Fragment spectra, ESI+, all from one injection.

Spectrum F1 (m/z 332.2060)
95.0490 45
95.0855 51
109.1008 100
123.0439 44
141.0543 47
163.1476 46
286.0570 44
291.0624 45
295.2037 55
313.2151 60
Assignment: Best ion formula, uncertain: C16H30NO6+. This scan alone may not settle the call. Estimated probability 0.83. It comes off at 4.9 min.
Peak formulas, by exact mass: m/z 95.0490 C6H7O+; m/z 95.0855 C7H11+; m/z 109.1008 C8H13+; m/z 123.0439 C7H7O2+; m/z 141.0543 C7H9O3+; m/z 163.1476 C12H19+

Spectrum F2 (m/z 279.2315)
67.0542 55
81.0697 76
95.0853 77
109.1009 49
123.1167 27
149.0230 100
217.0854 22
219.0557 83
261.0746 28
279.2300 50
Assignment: The ion is C18H31O2+. Estimated probability 1.00. It comes off at 5.2 min.
Peak formulas, by exact mass: m/z 67.0542 C5H7+; m/z 81.0697 C6H9+; m/z 95.0853 C7H11+; m/z 109.1009 C8H13+; m/z 123.1167 C9H15+; m/z 279.2300 C18H31O2+ precursor

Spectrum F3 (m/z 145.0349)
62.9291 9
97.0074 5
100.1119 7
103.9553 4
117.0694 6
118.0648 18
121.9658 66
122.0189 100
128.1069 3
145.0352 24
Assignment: Unassigned. It comes off at 5.1 min.

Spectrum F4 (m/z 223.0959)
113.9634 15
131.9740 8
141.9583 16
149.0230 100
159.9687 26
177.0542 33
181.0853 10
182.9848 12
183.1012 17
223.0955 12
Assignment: Ion C12H15O4+, likely [M+H]+ of C12H14O4; structure open. This scan alone may not settle the call. Estimated probability 0.92. It comes off at 5.2 min.
Peak formulas, by exact mass: m/z 149.0230 C8H5O3+ (loss of C4H10O); m/z 177.0542 C10H9O3+ (loss of C2H6O); m/z 181.0853 C10H13O3+ (loss of C2H2O); m/z 223.0955 C12H15O4+ precursor

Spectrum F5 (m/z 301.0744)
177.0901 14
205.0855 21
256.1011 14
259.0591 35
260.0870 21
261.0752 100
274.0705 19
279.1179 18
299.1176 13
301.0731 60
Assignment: The ion is C18H15NaOP+. This ion alone may not settle the call. Some main peaks are unassigned, so the spectrum may be mixed. It comes off at 5.0 min.

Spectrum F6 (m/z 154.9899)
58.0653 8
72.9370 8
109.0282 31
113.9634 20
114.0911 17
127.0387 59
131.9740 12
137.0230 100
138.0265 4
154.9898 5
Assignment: Likely iron adduct ion: FeC4H7N2O+. This scan alone may not settle the call. Estimated probability 0.91. It comes off at 4.9 min.

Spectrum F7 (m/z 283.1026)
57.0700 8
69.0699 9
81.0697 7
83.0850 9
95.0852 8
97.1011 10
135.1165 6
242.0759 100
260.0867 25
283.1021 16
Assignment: Low-mass fragments fit 83.0850 C6H11+, 81.0697 C6H9+, 69.0699 C5H9+, 57.0700 C4H9+. Formula candidates: C14H20ClN2S+ 0.19. It comes off at 4.8 min.

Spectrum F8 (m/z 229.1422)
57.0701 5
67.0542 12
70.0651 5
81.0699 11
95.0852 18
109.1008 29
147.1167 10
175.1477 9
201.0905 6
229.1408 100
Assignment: Low-mass fragments fit 109.1008 C8H13+, 95.0852 C7H11+, 81.0699 C6H9+, 70.0651 C4H8N+, 67.0542 C5H7+, 57.0701 C4H9+. Commonly read as 70.0651 (proline immonium), though other structures fit. It comes off at 5.3 min.

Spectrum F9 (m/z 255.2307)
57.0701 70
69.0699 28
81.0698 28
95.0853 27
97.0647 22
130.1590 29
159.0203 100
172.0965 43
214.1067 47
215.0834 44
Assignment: The ion is C16H31O2+. Some main peaks are unassigned, so the spectrum may be mixed. It comes off at 4.9 min.

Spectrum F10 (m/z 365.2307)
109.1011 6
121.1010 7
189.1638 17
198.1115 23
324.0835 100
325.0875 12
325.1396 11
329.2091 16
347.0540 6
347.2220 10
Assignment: The ion is C21H33O5+. This scan alone may not settle the call. Some main peaks are unassigned, so the spectrum may be mixed. It comes off at 4.9 min.

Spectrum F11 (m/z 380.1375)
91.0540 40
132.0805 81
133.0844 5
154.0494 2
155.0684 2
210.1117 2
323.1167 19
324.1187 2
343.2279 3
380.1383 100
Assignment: Likely Benzomalvin B, CN1C(=O)c2ccccc2-n2c(nc3ccccc3c2=O)C1=Cc1ccccc1 (C24H17N3O2, [M+H]+). Estimated probability 0.72. It comes off at 4.9 min.
Peak formulas, by exact mass: m/z 91.0540 C7H7+ benzyl/tropylium; m/z 132.0805 C9H10N+; m/z 323.1167 C22H15N2O+ (loss of C2H3NO); m/z 380.1383 C24H18N3O2+ precursor
Possible structures for C24H17N3O2 [M+H]+ (probability): Benzomalvin B, CN1C(=O)c2ccccc2-n2c(nc3ccccc3c2=O)C1=Cc1ccccc1 (0.72); other (0.28)

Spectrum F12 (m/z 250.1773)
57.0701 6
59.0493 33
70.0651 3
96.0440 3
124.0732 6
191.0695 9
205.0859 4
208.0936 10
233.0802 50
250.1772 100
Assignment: The ion is C13H25NNaO2+. This ion alone may not settle the call. It comes off at 4.9 min.

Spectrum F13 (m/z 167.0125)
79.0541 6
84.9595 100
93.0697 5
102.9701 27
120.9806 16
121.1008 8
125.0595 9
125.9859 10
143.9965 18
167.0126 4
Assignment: Reads as inorganic or metal-containing ion. Estimated probability 0.80. It comes off at 5.2 min.

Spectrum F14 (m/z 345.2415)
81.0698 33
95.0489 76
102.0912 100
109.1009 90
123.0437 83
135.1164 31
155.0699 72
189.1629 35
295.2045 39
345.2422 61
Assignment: The ion is C22H33O3+. Estimated probability 0.98. It comes off at 5.0 min.
Peak formulas, by exact mass: m/z 81.0698 C6H9+; m/z 95.0489 C6H7O+; m/z 109.1009 C8H13+; m/z 123.0437 C7H7O2+; m/z 135.1164 C10H15+; m/z 155.0699 C8H11O3+; m/z 189.1629 C14H21+; m/z 295.2045 C21H27O+ (loss of CH6O2); m/z 345.2422 C22H33O3+ precursor

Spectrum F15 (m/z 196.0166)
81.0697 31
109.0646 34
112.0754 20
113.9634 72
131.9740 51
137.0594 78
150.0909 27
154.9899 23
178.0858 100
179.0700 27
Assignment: Unassigned. It comes off at 4.8 min.

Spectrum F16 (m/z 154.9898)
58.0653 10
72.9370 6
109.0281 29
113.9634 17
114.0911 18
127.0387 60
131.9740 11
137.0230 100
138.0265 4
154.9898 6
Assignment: Likely iron adduct ion: FeC4H7N2O+. This scan alone may not settle the call. Estimated probability 0.91. It comes off at 5.2 min.

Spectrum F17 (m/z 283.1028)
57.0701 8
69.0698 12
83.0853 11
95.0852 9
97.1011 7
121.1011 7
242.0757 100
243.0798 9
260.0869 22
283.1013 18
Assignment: Low-mass fragments fit 83.0853 C6H11+, 69.0698 C5H9+, 57.0701 C4H9+. It comes off at 5.2 min.

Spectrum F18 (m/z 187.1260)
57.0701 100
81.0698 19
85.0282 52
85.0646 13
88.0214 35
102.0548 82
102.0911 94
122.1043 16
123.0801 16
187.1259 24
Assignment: Low-mass fragments fit 81.0698 C6H9+, 57.0701 C4H9+. It comes off at 5.2 min.

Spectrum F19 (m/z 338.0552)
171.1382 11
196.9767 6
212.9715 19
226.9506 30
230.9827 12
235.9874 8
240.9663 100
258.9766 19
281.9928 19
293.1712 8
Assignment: Reads as inorganic or metal-containing ion. Estimated probability 0.80. It comes off at 5.2 min.

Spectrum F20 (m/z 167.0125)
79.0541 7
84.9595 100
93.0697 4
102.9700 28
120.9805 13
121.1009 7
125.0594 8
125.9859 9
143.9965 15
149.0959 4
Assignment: Reads as inorganic or metal-containing ion. Estimated probability 0.80. It comes off at 4.8 min.

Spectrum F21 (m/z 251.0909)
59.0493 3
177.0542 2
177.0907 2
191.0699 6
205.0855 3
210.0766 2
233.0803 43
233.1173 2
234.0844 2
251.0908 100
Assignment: [M+H]+ of C13H14O5; best candidate, uncertain: Citrinin, CC1=C2C(=COC(C)C2C)C(=O)C(C(=O)O)=C1O. Estimated probability 0.66. It comes off at 5.0 min.
Peak formulas, by exact mass: m/z 59.0493 C3H7O+; m/z 177.0542 C10H9O3+ (loss of C3H6O2); m/z 177.0907 C11H13O2+ (loss of C2H2O3); m/z 191.0699 C11H11O3+ (loss of C2H4O2); m/z 205.0855 C12H13O3+ (loss of CH2O2); m/z 233.0803 C13H13O4+ (loss of H2O); m/z 251.0908 C13H15O5+ precursor
Possible structures for C13H14O5 [M+H]+ (probability): Citrinin, CC1=C2C(=COC(C)C2C)C(=O)C(C(=O)O)=C1O (0.66); other (0.34)

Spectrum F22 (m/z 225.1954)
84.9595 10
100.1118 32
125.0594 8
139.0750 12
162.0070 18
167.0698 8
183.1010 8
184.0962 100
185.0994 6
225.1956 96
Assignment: Best ion formula, uncertain: C13H25N2O+. Some main peaks are unassigned, so the spectrum may be mixed. It comes off at 5.0 min.

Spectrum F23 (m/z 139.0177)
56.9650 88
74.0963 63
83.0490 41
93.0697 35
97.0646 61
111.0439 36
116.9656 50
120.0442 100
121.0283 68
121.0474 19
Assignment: Likely calcium adduct ion: CaC4H7N2O+. This scan alone may not settle the call. Estimated probability 0.77. It comes off at 4.8 min.

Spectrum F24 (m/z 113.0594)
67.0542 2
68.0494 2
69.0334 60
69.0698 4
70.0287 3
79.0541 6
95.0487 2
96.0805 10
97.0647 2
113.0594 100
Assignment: [M+H-H2O]+ of C6H10O3; best candidate, uncertain: (Hydroxyethyl)methacrylate, C=C(C)C(=O)OCCO. Estimated probability 0.67. It comes off at 5.1 min.
Peak formulas, by exact mass: m/z 69.0334 C4H5O+ (loss of C2H4O); m/z 69.0698 C5H9+ (loss of CO2); m/z 113.0594 C6H9O2+ precursor
Possible structures for C6H10O3 [M+H-H2O]+ (probability): (Hydroxyethyl)methacrylate, C=C(C)C(=O)OCCO (0.67); other (0.33)

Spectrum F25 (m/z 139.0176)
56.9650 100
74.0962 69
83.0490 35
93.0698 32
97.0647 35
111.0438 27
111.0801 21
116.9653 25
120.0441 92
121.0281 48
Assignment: Likely calcium adduct ion: CaC4H7N2O+. This scan alone may not settle the call. Estimated probability 0.77. It comes off at 5.1 min.

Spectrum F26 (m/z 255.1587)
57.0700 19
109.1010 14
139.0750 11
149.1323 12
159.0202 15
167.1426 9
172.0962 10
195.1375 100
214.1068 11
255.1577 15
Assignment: Ion C14H23O4+, likely [M+H]+ of C14H22O4; structure open. Estimated probability 0.79. It comes off at 5.0 min.
Peak formulas, by exact mass: m/z 57.0700 C4H9+; m/z 109.1010 C8H13+; m/z 139.0750 C8H11O2+; m/z 149.1323 C11H17+; m/z 167.1426 C11H19O+ (loss of C3H4O3); m/z 195.1375 C12H19O2+ (loss of C2H4O2); m/z 255.1577 C14H23O4+ precursor

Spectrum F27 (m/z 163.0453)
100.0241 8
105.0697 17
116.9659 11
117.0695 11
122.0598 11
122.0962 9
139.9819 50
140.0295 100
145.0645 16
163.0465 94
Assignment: Low-mass fragments fit 117.0695 C9H9+. It comes off at 5.0 min.

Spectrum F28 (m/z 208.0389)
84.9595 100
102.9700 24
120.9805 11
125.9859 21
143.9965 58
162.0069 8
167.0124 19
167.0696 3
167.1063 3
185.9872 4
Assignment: Likely calcium adduct ion: CaC7H10N3O2+. Estimated probability 0.63. It comes off at 5.0 min.

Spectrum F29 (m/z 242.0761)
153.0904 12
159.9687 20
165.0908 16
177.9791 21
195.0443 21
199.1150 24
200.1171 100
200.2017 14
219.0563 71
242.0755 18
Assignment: Unassigned. It comes off at 5.0 min.

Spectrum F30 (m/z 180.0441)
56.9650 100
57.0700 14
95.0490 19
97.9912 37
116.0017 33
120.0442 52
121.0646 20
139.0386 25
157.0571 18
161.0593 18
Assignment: Likely calcium adduct ion: CaC6H10N3O+. This scan alone may not settle the call. Estimated probability 0.88. It comes off at 5.0 min.

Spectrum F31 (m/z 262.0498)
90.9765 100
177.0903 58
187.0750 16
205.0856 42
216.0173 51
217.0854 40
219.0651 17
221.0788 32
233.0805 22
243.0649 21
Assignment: Likely calcium adduct ion: CaC7H15N4O2Cl+. Estimated probability 0.64. It comes off at 5.2 min.

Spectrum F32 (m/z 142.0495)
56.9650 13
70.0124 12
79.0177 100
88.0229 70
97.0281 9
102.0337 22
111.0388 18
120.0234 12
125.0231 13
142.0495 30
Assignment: Best ion formula, uncertain: C6H8NO3+. It comes off at 5.0 min.

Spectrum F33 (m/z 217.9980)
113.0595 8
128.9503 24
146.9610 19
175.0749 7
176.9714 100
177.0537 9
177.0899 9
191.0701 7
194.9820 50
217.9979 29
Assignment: Reads as inorganic or metal-containing ion. Estimated probability 0.80. It comes off at 4.9 min.

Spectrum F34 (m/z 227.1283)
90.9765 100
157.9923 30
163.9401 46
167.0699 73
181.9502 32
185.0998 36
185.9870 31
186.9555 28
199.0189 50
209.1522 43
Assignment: Best ion formula, uncertain: C12H19O4+. This scan alone may not settle the call. Some main peaks are unassigned, so the spectrum may be mixed. It comes off at 4.8 min.

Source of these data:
MS platform: Q Exactive
Study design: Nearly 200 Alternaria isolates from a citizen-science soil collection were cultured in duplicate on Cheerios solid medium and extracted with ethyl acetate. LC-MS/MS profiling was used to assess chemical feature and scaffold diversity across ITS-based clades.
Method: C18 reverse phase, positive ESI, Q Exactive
Run type: blank
Project: Chemical and Genetic Fungal Diversity
